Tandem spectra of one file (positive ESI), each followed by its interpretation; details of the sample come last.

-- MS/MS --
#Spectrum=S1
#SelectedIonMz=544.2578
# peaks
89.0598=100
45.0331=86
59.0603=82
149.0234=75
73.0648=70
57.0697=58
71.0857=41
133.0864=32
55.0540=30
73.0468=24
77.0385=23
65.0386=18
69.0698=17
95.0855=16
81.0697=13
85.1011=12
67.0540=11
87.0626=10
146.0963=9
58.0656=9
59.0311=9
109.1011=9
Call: Fragments with one fitting formula: 133.0864 C6H13O3+, 109.1011 C8H13+, 95.0855 C7H11+, 89.0598 C4H9O2+, 85.1011 C6H13+, 81.0697 C6H9+, 77.0385 C6H5+, 73.0648 C4H9O+, 71.0857 C5H11+, 69.0698 C5H9+, 67.0540 C5H7+, 65.0386 C5H5+, 59.0603 C2H7N2+, 58.0656 C3H8N+, 57.0697 C4H9+, 55.0540 C4H7+, 45.0331 C2H5O+. Possible markers: 133.0864 (polyethylene glycol unit), 89.0598 (polyethylene glycol unit). No confident formula. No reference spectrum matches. It comes off at 14.0 min.

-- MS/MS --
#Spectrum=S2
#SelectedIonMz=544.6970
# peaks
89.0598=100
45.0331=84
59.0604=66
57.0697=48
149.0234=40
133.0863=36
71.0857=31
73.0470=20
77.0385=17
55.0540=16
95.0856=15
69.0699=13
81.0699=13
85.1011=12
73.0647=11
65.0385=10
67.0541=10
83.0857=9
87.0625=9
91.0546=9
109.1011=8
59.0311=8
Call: Fragments with one fitting formula: 133.0863 C6H13O3+, 109.1011 C8H13+, 95.0856 C7H11+, 91.0546 C7H7+, 89.0598 C4H9O2+, 85.1011 C6H13+, 83.0857 C6H11+, 81.0699 C6H9+, 77.0385 C6H5+, 73.0647 C4H9O+, 71.0857 C5H11+, 69.0699 C5H9+, 67.0541 C5H7+, 65.0385 C5H5+, 59.0604 C2H7N2+, 57.0697 C4H9+, 55.0540 C4H7+, 45.0331 C2H5O+. Possible markers: 133.0863 (polyethylene glycol unit), 89.0598 (polyethylene glycol unit). No confident formula. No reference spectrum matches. It comes off at 14.1 min.

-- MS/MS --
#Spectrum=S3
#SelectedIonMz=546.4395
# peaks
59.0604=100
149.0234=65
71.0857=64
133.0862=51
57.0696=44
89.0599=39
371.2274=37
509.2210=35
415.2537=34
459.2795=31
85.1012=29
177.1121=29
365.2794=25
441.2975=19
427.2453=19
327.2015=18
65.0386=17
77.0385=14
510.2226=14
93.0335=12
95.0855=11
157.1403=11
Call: Fragments with one fitting formula: 133.0862 C6H13O3+, 95.0855 C7H11+, 93.0335 C6H5O+, 89.0599 C4H9O2+, 85.1012 C6H13+, 77.0385 C6H5+, 71.0857 C5H11+, 65.0386 C5H5+, 59.0604 C2H7N2+, 57.0696 C4H9+. Possible markers: 133.0862 (polyethylene glycol unit), 89.0599 (polyethylene glycol unit). No confident formula. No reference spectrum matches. It comes off at 14.1 min.

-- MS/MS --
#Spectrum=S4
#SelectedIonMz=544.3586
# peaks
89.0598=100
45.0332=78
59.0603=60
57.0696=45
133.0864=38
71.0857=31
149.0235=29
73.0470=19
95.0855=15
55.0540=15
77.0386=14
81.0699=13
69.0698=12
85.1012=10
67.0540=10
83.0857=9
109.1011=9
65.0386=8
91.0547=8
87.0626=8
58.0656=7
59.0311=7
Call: Fragments with one fitting formula: 133.0864 C6H13O3+, 109.1011 C8H13+, 95.0855 C7H11+, 91.0547 C7H7+, 89.0598 C4H9O2+, 85.1012 C6H13+, 83.0857 C6H11+, 81.0699 C6H9+, 77.0386 C6H5+, 71.0857 C5H11+, 69.0698 C5H9+, 67.0540 C5H7+, 65.0386 C5H5+, 59.0603 C2H7N2+, 58.0656 C3H8N+, 57.0696 C4H9+, 55.0540 C4H7+, 45.0332 C2H5O+. Possible markers: 133.0864 (polyethylene glycol unit), 89.0598 (polyethylene glycol unit). Tentative formulas, best first: C27H50N3O8+ (92% of fragment height). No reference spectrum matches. It comes off at 14.1 min.

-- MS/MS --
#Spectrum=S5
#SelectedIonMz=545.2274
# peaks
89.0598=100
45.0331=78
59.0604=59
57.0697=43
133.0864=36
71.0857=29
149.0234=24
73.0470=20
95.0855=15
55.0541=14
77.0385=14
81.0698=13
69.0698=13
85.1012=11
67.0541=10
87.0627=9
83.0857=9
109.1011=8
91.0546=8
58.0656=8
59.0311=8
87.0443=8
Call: Fragments with one fitting formula: 133.0864 C6H13O3+, 109.1011 C8H13+, 95.0855 C7H11+, 91.0546 C7H7+, 89.0598 C4H9O2+, 87.0443 C4H7O2+, 85.1012 C6H13+, 83.0857 C6H11+, 81.0698 C6H9+, 77.0385 C6H5+, 71.0857 C5H11+, 69.0698 C5H9+, 67.0541 C5H7+, 59.0604 C2H7N2+, 58.0656 C3H8N+, 57.0697 C4H9+, 55.0541 C4H7+, 45.0331 C2H5O+. Possible markers: 133.0864 (polyethylene glycol unit), 89.0598 (polyethylene glycol unit). Tentative formulas, best first: C31H33N2O7+ (92% of fragment height). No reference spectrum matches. It comes off at 14.1 min.

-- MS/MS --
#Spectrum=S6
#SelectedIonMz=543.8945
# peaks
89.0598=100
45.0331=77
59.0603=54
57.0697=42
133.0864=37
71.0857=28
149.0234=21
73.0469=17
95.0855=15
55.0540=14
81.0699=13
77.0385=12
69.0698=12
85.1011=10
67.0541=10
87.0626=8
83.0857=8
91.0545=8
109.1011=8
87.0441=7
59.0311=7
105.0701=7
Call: Fragments with one fitting formula: 133.0864 C6H13O3+, 109.1011 C8H13+, 105.0701 C8H9+, 95.0855 C7H11+, 91.0545 C7H7+, 89.0598 C4H9O2+, 87.0441 C4H7O2+, 85.1011 C6H13+, 83.0857 C6H11+, 81.0699 C6H9+, 77.0385 C6H5+, 71.0857 C5H11+, 69.0698 C5H9+, 67.0541 C5H7+, 59.0603 C2H7N2+, 57.0697 C4H9+, 55.0540 C4H7+, 45.0331 C2H5O+. Possible markers: 133.0864 (polyethylene glycol unit), 89.0598 (polyethylene glycol unit). No confident formula. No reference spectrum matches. It comes off at 14.1 min.

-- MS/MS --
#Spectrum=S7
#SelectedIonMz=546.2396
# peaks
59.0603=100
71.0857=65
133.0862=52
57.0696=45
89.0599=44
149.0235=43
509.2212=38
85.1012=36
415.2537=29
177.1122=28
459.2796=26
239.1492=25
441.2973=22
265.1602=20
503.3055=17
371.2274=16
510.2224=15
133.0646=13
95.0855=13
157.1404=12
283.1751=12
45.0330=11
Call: Fragments with one fitting formula: 133.0862 C6H13O3+, 133.0646 C9H9O+, 95.0855 C7H11+, 89.0599 C4H9O2+, 85.1012 C6H13+, 71.0857 C5H11+, 59.0603 C2H7N2+, 57.0696 C4H9+. Possible markers: 133.0862 (polyethylene glycol unit), 89.0599 (polyethylene glycol unit). No confident formula. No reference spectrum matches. It comes off at 14.1 min.

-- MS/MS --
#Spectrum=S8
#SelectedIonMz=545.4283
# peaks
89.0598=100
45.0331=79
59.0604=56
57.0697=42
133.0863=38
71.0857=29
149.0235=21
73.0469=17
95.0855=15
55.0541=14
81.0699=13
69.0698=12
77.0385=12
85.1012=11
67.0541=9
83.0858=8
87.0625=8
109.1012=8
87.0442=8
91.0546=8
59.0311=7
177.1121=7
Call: Fragments with one fitting formula: 133.0863 C6H13O3+, 109.1012 C8H13+, 95.0855 C7H11+, 91.0546 C7H7+, 89.0598 C4H9O2+, 87.0442 C4H7O2+, 85.1012 C6H13+, 83.0858 C6H11+, 81.0699 C6H9+, 77.0385 C6H5+, 71.0857 C5H11+, 69.0698 C5H9+, 67.0541 C5H7+, 59.0604 C2H7N2+, 57.0697 C4H9+, 55.0541 C4H7+, 45.0331 C2H5O+. Possible markers: 133.0863 (polyethylene glycol unit), 89.0598 (polyethylene glycol unit). No confident formula. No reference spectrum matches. It comes off at 14.1 min.

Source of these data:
Study organism: Water
Method: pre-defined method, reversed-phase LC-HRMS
Material: drinking water passive sampler extract
Keywords: Network
